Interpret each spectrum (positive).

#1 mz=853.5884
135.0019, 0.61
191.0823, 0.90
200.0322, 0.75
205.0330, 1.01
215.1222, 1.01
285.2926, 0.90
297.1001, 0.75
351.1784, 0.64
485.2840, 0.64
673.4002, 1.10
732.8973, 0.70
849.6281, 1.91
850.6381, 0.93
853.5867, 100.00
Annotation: Best ion formula, uncertain: C42H86NaO15+. This ion alone may not settle the call. Elutes at 418 s.

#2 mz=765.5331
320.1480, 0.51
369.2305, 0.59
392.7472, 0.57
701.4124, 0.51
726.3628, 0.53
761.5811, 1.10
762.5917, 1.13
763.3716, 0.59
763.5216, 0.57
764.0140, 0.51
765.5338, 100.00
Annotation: Best ion formula, uncertain: C38H78NaO13+. This ion alone may not settle the call. Elutes at 421 s.

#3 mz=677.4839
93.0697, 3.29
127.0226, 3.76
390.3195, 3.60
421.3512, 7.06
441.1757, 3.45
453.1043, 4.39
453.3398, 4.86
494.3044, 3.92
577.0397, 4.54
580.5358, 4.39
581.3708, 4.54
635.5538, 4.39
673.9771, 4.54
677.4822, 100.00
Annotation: Best ion formula, uncertain: C34H70NaO11+. This ion alone may not settle the call. Elutes at 416 s.

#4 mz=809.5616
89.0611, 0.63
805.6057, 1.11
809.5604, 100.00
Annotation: Best ion formula, uncertain: C40H82NaO14+. This ion alone may not settle the call. Elutes at 418 s.

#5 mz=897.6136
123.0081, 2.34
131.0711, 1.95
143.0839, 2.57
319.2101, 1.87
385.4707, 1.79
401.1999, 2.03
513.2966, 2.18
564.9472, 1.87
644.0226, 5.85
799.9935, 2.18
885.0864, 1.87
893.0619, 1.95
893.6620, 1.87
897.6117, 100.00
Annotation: Best ion formula, uncertain: C44H90NaO16+. This ion alone may not settle the call. Elutes at 417 s.

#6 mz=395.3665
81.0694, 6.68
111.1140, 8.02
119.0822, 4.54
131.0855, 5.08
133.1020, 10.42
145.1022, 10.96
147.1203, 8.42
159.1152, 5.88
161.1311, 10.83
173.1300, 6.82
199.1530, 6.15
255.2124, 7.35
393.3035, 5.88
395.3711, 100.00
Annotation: Small ions: 131.0855 C10H11+, 81.0694 C6H9+. Formula: undetermined. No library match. Elutes at 411 s.

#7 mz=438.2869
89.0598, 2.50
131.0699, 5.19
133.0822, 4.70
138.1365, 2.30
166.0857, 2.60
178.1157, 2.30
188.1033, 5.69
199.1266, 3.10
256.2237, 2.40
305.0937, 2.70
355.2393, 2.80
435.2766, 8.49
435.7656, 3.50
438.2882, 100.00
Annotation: Small ions: 131.0699 C6H11O3+, 89.0598 C4H9O2+. Possible markers: 89.0598 (polyethylene glycol unit). Formula: undetermined. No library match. Elutes at 417 s.

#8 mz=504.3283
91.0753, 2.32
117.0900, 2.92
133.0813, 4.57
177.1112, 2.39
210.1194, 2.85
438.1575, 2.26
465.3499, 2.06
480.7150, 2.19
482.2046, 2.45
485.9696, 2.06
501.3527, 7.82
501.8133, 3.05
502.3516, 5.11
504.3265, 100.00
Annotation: Small ions: 91.0753 C4H11O2+. Formula: undetermined. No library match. Elutes at 415 s.
